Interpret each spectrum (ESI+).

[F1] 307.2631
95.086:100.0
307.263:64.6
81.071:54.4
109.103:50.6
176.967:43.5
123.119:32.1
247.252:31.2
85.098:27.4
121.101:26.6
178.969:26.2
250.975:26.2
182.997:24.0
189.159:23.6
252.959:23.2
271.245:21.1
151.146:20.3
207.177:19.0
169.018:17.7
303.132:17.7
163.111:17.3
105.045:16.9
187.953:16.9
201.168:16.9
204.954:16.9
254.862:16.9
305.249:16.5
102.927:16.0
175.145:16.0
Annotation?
Composition C20H35O2+; not identified further. Some main peaks are unassigned, so the spectrum may be mixed. Retention time: 625 s.

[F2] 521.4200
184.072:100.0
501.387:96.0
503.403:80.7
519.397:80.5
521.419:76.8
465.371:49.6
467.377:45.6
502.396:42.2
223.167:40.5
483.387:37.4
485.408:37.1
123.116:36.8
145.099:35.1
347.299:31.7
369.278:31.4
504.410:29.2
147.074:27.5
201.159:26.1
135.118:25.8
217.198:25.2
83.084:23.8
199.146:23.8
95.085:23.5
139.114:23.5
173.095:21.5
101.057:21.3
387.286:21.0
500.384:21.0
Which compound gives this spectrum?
Fragments with one fitting formula: 123.116 C9H15+. Retention time: 621 s.

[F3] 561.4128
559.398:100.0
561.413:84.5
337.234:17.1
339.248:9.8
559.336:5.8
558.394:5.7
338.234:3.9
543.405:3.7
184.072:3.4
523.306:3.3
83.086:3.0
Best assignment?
Ion formula probably C32H58NaO6+. Another ion of the same compound would help confirm this. Retention time: 623 s.

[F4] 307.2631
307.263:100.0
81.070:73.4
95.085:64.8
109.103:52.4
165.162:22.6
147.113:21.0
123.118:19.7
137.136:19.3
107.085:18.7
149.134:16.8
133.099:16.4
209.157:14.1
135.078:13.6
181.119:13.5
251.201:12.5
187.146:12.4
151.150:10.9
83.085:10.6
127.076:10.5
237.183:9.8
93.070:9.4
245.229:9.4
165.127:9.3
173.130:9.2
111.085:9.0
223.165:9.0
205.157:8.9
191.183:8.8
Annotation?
Composition C20H35O2+; not identified further. A better scan would help confirm this. Retention time: 621 s.

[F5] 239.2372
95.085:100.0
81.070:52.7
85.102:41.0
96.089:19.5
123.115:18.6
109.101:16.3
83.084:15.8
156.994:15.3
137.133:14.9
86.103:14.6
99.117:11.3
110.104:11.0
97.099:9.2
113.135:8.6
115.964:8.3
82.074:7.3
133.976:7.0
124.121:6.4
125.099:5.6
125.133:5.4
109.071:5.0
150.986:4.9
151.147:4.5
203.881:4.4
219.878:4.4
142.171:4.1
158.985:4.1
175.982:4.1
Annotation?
Tentatively Palmitic acid, CCCCCCCCCCCCCCCC(=O)O or a related isomer (C16H32O2, [M+H-H2O]+). A better scan would help confirm this. Retention time: 629 s.
Assigned peaks: 151.147 = C11H19+ (C5H12O lost); 137.133 = C10H17+; 125.133 = C9H17+; 109.101 = C8H13+; 99.117 = C7H15+; 95.085 = C7H11+; 81.070 = C6H9+
Possible structures for C16H32O2 [M+H-H2O]+ (probability): Palmitic acid, CCCCCCCCCCCCCCCC(=O)O (0.59); none of these (0.41)

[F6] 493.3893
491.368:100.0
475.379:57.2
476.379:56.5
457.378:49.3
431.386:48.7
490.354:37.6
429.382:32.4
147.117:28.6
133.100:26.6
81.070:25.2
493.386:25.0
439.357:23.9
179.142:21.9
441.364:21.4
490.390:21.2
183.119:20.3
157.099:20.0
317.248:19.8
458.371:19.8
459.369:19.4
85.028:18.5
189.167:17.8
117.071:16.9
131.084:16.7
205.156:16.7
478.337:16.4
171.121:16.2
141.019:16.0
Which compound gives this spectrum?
Ion formula probably C30H53O5+. Retention time: 624 s.

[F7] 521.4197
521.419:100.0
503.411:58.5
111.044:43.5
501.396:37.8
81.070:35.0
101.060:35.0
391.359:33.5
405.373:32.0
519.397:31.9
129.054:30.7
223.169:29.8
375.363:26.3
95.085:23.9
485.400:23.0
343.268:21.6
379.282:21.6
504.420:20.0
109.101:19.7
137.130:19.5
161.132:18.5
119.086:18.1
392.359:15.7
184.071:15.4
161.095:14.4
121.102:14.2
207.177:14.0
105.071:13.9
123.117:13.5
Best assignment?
Ion formula probably C32H57O5+. Retention time: 633 s.
Assigned peaks: 521.419 = precursor; 405.373 = C27H49O2+; 223.169 = C14H23O2+; 161.132 = C12H17+; 161.095 = C11H13O+; 129.054 = C6H9O3+; 123.117 = C9H15+; 121.102 = C9H13+; 119.086 = C9H11+; 111.044 = C6H7O2+; 109.101 = C8H13+; 105.071 = C8H9+; 101.060 = C5H9O2+; 95.085 = C7H11+; 81.070 = C6H9+

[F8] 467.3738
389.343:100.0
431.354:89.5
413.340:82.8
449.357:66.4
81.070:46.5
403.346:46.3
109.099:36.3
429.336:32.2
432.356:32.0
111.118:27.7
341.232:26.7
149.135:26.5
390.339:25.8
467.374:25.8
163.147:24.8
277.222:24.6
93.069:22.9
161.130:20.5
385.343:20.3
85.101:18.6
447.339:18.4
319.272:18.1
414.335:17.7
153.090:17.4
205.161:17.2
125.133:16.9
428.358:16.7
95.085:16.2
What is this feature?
Ion formula probably C28H51O5+. A better scan would help confirm this. Retention time: 623 s.

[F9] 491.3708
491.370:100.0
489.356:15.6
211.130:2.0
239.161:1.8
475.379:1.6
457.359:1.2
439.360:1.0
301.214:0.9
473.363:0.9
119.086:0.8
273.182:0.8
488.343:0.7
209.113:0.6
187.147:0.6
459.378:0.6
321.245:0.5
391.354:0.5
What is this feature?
Ion formula probably C28H52NaO5+. Retention time: 631 s.

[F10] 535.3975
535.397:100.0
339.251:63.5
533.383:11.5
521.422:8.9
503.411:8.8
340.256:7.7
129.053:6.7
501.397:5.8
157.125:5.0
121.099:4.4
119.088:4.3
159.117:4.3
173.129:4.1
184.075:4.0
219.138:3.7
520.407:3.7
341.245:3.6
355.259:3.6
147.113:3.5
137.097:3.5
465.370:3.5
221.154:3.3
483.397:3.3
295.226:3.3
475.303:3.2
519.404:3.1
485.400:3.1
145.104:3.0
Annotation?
Ion formula probably C32H55O6+. A better scan would help confirm this. Retention time: 621 s.
Assigned peaks: 535.397 = precursor; 339.251 = C20H35O4+; 295.226 = C18H31O3+; 221.154 = C14H21O2+; 219.138 = C14H19O2+; 159.117 = C12H15+

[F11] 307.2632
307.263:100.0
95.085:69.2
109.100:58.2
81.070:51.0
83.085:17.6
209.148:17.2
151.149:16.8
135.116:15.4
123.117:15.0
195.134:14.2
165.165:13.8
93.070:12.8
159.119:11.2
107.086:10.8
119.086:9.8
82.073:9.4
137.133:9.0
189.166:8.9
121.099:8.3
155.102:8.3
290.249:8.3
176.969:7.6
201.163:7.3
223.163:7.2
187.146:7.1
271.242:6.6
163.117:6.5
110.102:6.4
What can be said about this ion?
Composition C20H35O2+; not identified further. A better scan would help confirm this. Retention time: 623 s.
Assigned peaks: 307.263 = precursor; 271.242 = C20H31+ (2 H2O lost); 137.133 = C10H17+; 135.116 = C10H15+; 123.117 = C9H15+; 119.086 = C9H11+; 107.086 = C8H11+; 95.085 = C7H11+; 93.070 = C7H9+; 83.085 = C6H11+; 81.070 = C6H9+

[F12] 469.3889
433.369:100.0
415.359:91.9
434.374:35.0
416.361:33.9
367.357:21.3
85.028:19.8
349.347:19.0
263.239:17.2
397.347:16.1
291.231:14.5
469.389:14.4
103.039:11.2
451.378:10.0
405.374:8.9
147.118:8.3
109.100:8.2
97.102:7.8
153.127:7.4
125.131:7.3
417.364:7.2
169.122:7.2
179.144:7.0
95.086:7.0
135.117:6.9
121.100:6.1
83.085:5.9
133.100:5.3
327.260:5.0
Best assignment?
Ion formula probably C28H53O5+. Retention time: 633 s.
Assigned peaks: 469.389 = precursor; 451.378 = C28H51O4+ (H2O lost); 433.369 = C28H49O3+ (2 H2O lost); 397.347 = C28H45O+ (H8O4 lost); 367.357 = C24H47O2+; 349.347 = C24H45O+; 179.144 = C12H19O+; 169.122 = C10H17O2+; 153.127 = C10H17O+; 147.118 = C11H15+; 135.117 = C10H15+; 133.100 = C10H13+; 125.131 = C9H17+; 109.100 = C8H13+; 103.039 = C4H7O3+; 97.102 = C7H13+; 95.086 = C7H11+; 85.028 = C4H5O2+; 83.085 = C6H11+

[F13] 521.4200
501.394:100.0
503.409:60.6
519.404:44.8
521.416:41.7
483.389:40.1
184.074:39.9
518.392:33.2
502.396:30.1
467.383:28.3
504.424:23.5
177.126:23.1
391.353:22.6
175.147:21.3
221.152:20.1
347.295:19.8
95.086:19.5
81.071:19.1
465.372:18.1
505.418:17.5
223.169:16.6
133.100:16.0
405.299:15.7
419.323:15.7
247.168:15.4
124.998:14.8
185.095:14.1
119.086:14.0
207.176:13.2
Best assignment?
Precursor loses H2O to 503.409. Tentative formulas, best first: C32H57O5+ (score 0.94, explains 47%). Assuming C32H57O5+: peaks explained: 503.409 C32H55O4+, 405.299 C25H41O4+, 347.295 C23H39O2+, 247.168 C16H23O2+, 223.169 C14H23O2+, 221.152 C14H21O2+, 185.095 C13H13O+, 175.147 C13H19+, 133.100 C10H13+, 119.086 C9H11+, 95.086 C7H11+. Retention time: 624 s.

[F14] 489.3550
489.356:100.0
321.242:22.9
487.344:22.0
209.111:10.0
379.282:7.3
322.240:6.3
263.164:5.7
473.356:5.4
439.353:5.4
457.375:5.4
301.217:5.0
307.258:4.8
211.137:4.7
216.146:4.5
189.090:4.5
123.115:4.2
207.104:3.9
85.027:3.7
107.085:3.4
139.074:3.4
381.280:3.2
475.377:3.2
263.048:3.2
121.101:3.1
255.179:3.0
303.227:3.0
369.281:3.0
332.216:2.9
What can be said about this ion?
Ion formula probably C28H50NaO5+. Another ion of the same compound would help confirm this. Retention time: 623 s.

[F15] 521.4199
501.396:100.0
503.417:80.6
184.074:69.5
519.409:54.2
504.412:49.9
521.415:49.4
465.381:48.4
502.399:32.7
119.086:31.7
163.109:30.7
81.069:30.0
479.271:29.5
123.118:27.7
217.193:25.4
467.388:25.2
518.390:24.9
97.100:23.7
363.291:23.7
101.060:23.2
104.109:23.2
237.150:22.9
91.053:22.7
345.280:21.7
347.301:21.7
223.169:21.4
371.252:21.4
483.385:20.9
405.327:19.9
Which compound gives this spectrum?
Precursor loses 3 H2O to 467.388. Fragments with one fitting formula: 101.060 C5H9O2+, 97.100 C7H13+, 91.053 C7H7+. Commonly read as 91.053 (benzyl or tropylium), though other structures fit. Retention time: 623 s.

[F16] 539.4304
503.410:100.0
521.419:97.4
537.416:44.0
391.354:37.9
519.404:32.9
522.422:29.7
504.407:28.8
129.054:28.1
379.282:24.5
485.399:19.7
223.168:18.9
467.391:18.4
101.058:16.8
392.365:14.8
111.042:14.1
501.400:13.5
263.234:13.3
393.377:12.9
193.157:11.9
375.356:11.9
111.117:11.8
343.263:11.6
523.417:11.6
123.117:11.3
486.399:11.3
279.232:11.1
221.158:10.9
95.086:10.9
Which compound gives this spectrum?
Composition C32H59O6+; not identified further. A better scan would help confirm this. Retention time: 627 s.
Assigned peaks: 521.419 = C32H57O5+ (H2O lost); 503.410 = C32H55O4+ (2 H2O lost); 485.399 = C32H53O3+ (3 H2O lost); 379.282 = C23H39O4+; 279.232 = C18H31O2+; 223.168 = C14H23O2+; 193.157 = C13H21O+; 129.054 = C6H9O3+; 123.117 = C9H15+; 111.117 = C8H15+; 95.086 = C7H11+

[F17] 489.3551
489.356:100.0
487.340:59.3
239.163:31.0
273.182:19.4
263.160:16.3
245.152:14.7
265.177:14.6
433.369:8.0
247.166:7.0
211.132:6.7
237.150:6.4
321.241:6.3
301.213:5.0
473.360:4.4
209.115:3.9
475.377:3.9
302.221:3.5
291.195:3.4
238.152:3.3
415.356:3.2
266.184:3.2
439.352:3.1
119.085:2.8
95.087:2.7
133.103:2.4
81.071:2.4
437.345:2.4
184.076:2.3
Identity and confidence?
Ion formula probably C28H50NaO5+. Another ion of the same compound would help confirm this. Retention time: 631 s.
Assigned peaks: 489.356 = precursor; 415.356 = C28H47O2+ (H3NaO3 lost); 321.241 = C20H33O3+; 301.213 = C18H30NaO2+; 291.195 = C18H27O3+; 273.182 = C16H26NaO2+; 265.177 = C14H26NaO3+; 247.166 = C14H24NaO2+; 245.152 = C16H21O2+; 239.163 = C14H23O3+; 211.132 = C12H19O3+; 209.115 = C10H18NaO3+; 119.085 = C9H11+; 81.071 = C6H9+

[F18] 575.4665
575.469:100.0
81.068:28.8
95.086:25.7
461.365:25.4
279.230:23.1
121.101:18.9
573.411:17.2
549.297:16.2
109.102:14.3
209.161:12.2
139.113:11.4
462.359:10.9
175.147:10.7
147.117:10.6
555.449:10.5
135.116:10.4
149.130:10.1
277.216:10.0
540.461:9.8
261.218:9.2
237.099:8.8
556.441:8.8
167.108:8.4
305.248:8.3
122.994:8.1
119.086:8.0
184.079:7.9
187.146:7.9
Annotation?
Ion formula probably C36H63O5+. Retention time: 626 s.

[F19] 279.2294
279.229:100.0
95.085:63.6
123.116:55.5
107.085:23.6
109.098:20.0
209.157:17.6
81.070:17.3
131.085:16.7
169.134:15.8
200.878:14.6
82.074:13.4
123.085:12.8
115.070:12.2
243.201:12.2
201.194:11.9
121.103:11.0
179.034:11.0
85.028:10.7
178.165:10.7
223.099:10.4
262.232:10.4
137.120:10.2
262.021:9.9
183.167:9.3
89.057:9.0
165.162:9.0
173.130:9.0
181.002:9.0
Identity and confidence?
Ion formula probably C16H32NaO2+. A better scan would help confirm this. Retention time: 631 s.

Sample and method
Organism or sample type: Homo sapiens
Acquired on: maXis 4G
Preparation in this study: Plasma extracted with the blood plasma SOP; analysed by untargeted LC-MS/MS on a maXis 4G QTOF.
Sample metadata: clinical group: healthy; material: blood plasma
Data set: Nobel twin study blood plasma
Keywords: blood, serum, twins, NAFLD, Cirrhosis
MassIVE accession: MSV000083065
